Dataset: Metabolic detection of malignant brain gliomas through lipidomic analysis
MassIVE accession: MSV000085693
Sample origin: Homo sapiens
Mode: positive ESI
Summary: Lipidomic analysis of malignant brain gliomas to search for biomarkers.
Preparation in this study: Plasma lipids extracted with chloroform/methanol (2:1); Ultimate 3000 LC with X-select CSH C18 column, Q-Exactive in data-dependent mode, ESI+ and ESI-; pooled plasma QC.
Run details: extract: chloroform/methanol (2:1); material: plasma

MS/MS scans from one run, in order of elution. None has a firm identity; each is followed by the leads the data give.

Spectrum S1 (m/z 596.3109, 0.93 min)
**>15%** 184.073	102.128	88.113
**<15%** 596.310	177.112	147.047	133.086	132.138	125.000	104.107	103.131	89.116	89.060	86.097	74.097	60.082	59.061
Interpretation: Best ion formula, uncertain: C26H53ClNNaO8P+. This ion alone may not settle the call. Estimated probability 0.50.
Annotated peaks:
60.082: C3H10N+
86.097: C5H12N+
88.113: C5H14N+
102.128: C6H16N+
104.107: C5H14NO+
596.310: C26H53ClNNaO8P+ (precursor)

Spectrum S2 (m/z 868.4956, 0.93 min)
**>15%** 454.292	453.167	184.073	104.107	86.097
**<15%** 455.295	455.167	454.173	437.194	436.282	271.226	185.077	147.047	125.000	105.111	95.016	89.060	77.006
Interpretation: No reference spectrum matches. No confident formula. By mass alone: 104.107 C5H14NO+, 86.097 C5H12N+. Possible markers: 104.107 (choline).

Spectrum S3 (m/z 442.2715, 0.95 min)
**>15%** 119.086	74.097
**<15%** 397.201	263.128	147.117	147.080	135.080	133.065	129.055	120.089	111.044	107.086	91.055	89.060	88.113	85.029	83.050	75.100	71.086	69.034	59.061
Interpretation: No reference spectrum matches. Candidate ion formulas, none certain: C22H40N3O4S+ (93% of fragment height). By mass alone: 119.086 C9H11+, 74.097 C4H12N+, 59.061 C2H7N2+.

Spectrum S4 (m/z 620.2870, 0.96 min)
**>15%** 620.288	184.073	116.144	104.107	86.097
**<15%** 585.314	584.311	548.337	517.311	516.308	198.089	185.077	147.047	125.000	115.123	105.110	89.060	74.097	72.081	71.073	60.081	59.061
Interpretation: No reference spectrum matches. No confident formula. Mass differences fit HCl to 584.311. By mass alone: 116.144 C7H18N+, 104.107 C5H14NO+, 86.097 C5H12N+, 60.081 C3H10N+, 59.061 C2H7N2+. Possible markers: 104.107 (choline).

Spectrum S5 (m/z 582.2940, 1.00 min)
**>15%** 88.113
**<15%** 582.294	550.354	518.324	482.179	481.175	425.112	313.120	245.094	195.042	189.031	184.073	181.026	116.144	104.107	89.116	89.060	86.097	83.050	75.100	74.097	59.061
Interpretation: A weak lead: LPC 20:4, C28H50NO7P, [M+K]+. A better scan would help confirm this. Estimated probability 0.65.
Annotated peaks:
74.097: C4H12N+
88.113: C5H14N+
104.107: C5H14NO+
425.112: C18H27KO7P+
481.175: C22H35KO7P+
582.294: C28H50KNO7P+ (precursor)

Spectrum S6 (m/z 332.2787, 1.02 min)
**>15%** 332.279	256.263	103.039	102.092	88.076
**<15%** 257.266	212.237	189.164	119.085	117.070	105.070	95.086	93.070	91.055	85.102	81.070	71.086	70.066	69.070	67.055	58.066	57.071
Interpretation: Best ion formula, uncertain: C18H38NO4+. Estimated probability 0.73.
Annotated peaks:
57.071: C4H9+
70.066: C4H8N+
71.086: C5H11+
88.076: C4H10NO+
102.092: C5H12NO+
103.039: C4H7O3+
256.263: C16H34NO+
332.279: C18H38NO4+ (precursor)

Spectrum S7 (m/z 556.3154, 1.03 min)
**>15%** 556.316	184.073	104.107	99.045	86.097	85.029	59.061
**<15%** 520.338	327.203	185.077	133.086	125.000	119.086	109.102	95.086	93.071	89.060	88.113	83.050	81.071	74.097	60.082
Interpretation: Best ion formula, uncertain: C26H52ClNO7P+. This ion alone may not settle the call. Estimated probability 0.86.
Annotated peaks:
60.082: C3H10N+
81.071: C6H9+
83.050: C5H7O+
85.029: C4H5O2+
86.097: C5H12N+
88.113: C5H14N+
93.071: C7H9+
95.086: C7H11+
99.045: C5H7O2+
104.107: C5H14NO+
119.086: C9H11+
520.338: C26H51NO7P+
556.316: C26H52ClNO7P+ (precursor)

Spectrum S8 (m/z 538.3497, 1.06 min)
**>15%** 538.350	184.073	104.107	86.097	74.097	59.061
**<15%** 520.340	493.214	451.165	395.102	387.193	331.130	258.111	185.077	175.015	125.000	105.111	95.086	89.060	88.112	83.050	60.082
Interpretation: Likely the lipid LPC 18:1;O (C26H52NO8P, [M+H]+). Estimated probability 0.89.
Annotated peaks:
60.082: C3H10N+
74.097: C4H12N+
86.097: C5H12N+
104.107: C5H14NO+
125.000: C2H6O4P+
520.340: C26H51NO7P+
538.350: C26H53NO8P+ (precursor)

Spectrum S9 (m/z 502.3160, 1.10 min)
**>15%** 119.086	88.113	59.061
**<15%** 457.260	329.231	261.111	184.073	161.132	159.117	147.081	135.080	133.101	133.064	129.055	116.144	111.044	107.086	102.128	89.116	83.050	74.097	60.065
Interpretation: Ion formula C29H44NO6+; adduct and structure open. A better scan would help confirm this. Estimated probability 0.92.
Annotated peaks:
119.086: C9H11+
133.101: C10H13+
135.080: C9H11O+
161.132: C12H17+

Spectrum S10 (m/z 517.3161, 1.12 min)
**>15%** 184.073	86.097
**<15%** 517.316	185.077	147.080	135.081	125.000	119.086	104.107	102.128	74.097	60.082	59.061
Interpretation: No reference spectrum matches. No confident formula. By mass alone: 104.107 C5H14NO+, 86.097 C5H12N+, 74.097 C4H12N+, 59.061 C2H7N2+.

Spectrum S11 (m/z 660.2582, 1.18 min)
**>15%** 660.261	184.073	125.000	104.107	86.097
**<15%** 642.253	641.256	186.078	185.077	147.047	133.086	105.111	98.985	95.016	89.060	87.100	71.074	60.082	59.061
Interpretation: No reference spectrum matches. No confident formula. By mass alone: 104.107 C5H14NO+, 86.097 C5H12N+, 60.082 C3H10N+. Possible markers: 104.107 (choline).

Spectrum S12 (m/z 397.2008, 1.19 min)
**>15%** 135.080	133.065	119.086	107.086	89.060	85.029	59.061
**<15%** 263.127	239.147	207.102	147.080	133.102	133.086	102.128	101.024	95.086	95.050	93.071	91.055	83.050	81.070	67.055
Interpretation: C24H29O5+; most likely C24H28O5 as [M+H]+. No structure assigned. Estimated probability 0.70.
Annotated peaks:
67.055: C5H7+
81.070: C6H9+
83.050: C5H7O+
85.029: C4H5O2+
91.055: C7H7+
93.071: C7H9+
95.050: C6H7O+
95.086: C7H11+
101.024: C4H5O3+
107.086: C8H11+
119.086: C9H11+
133.065: C9H9O+
133.102: C10H13+
135.080: C9H11O+
147.080: C10H11O+
207.102: C12H15O3+
263.127: C15H19O4+

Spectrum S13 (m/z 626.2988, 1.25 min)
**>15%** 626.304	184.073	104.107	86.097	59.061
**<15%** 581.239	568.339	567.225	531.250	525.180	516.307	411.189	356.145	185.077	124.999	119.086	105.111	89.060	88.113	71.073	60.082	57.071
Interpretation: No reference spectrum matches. No confident formula. Mass differences fit C3H9N to 567.225. By mass alone: 104.107 C5H14NO+, 86.097 C5H12N+, 60.082 C3H10N+, 59.061 C2H7N2+. Possible markers: 104.107 (choline).

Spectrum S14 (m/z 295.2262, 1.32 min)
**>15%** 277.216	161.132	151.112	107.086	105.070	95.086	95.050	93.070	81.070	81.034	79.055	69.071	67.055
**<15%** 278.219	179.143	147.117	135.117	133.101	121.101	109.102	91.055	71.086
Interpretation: C18H31O3+; most likely C18H30O3 as [M+H]+. No structure assigned. Estimated probability 0.99.
Annotated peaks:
67.055: C5H7+
69.071: C5H9+
71.086: C5H11+
79.055: C6H7+
81.034: C5H5O+
81.070: C6H9+
91.055: C7H7+
93.070: C7H9+
95.050: C6H7O+
95.086: C7H11+
105.070: C8H9+
107.086: C8H11+
109.102: C8H13+
121.101: C9H13+
133.101: C10H13+
135.117: C10H15+
147.117: C11H15+
151.112: C10H15O+
161.132: C12H17+
179.143: C12H19O+
277.216: C18H29O2+

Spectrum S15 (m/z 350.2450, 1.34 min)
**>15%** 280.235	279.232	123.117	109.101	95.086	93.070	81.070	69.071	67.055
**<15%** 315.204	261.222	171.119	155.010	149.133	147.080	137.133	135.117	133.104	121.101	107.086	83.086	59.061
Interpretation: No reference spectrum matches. Candidate ion formulas, none certain: C17H37NO4P+ (80% of fragment height). By mass alone: 149.133 C11H17+, 137.133 C10H17+, 135.117 C10H15+, 123.117 C9H15+, 121.101 C9H13+, 109.101 C8H13+, 107.086 C8H11+, 95.086 C7H11+, 93.070 C7H9+, 83.086 C6H11+, 81.070 C6H9+, 69.071 C5H9+, 67.055 C5H7+, 59.061 C2H7N2+.

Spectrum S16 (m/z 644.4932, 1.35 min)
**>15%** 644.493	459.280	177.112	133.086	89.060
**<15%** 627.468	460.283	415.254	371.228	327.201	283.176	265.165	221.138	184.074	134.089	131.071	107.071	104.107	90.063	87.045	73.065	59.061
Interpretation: C32H70NO11+; most likely C32H66O11 as [M+NH4]+. No structure assigned. Estimated probability 0.89.
Annotated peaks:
87.045: C4H7O2+
89.060: C4H9O2+
133.086: C6H13O3+
177.112: C8H17O4+
459.280: C20H43O11+
644.493: C32H70NO11+ (precursor)
Chance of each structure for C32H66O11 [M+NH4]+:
CCCCCCCCCCCCOCCOCCOCCOCCOCCOCCOCCOCCOCCOCCO: 0.37
CC(C)CC(C)CC(CC(C)C)OCCOCCOCCOCCOCCOCCOCCOCCOCCOCCO: 0.06
CCCCCCCCCCC(C)OCCOCCOCCOCCOCCOCCOCCOCCOCCOCCO (in silico): 0.04
other: 0.53

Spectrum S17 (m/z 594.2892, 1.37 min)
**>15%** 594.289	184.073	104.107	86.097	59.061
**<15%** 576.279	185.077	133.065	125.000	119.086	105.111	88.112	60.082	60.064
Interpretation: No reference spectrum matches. No confident formula. By mass alone: 119.086 C9H11+, 104.107 C5H14NO+, 86.097 C5H12N+, 60.082 C3H10N+, 59.061 C2H7N2+. Possible markers: 104.107 (choline).

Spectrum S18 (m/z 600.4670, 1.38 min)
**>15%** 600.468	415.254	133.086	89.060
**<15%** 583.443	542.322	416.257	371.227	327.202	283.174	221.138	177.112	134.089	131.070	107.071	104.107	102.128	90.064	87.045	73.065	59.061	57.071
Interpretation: Likely Polidocanol, CCCCCCCCCCCCOCCOCCOCCOCCOCCOCCOCCOCCOCCO or a close isomer (C30H62O10, [M+NH4]+). Estimated probability 0.72.
Annotated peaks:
87.045: C4H7O2+
89.060: C4H9O2+
133.086: C6H13O3+
177.112: C8H17O4+
415.254: C18H39O10+
600.468: C30H66NO10+ (precursor)
Chance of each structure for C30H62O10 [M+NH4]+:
Polidocanol, CCCCCCCCCCCCOCCOCCOCCOCCOCCOCCOCCOCCOCCO: 0.72
other: 0.28

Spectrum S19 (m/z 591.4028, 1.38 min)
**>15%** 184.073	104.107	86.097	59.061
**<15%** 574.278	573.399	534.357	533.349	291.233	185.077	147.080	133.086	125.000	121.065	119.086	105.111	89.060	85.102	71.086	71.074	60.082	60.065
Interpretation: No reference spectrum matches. No confident formula. By mass alone: 104.107 C5H14NO+, 86.097 C5H12N+, 60.082 C3H10N+, 59.061 C2H7N2+. Possible markers: 104.107 (choline).

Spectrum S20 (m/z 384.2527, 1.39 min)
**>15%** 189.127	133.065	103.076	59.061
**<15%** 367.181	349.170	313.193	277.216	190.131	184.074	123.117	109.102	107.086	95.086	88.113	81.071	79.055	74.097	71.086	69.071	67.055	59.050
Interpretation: C24H34NO3+; most likely C24H30O3 as [M+NH4]+. No structure assigned. Estimated probability 0.75.
Annotated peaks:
67.055: C5H7+
69.071: C5H9+
71.086: C5H11+
79.055: C6H7+
81.071: C6H9+
95.086: C7H11+
103.076: C5H11O2+
109.102: C8H13+
133.065: C9H9O+
189.127: C13H17O+
277.216: C18H29O2+

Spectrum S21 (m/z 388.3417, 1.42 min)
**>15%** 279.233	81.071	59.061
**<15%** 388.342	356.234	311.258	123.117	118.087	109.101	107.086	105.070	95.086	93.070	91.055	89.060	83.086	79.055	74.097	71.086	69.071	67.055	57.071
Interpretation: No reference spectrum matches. No confident formula. By mass alone: 118.087 C5H12NO2+, 109.101 C8H13+, 95.086 C7H11+, 81.071 C6H9+, 69.071 C5H9+, 67.055 C5H7+, 59.061 C2H7N2+, 57.071 C4H9+.

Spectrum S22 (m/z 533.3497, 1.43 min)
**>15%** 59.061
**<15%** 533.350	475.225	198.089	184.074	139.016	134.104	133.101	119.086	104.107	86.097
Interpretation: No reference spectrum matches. No confident formula. By mass alone: 104.107 C5H14NO+, 86.097 C5H12N+, 59.061 C2H7N2+.
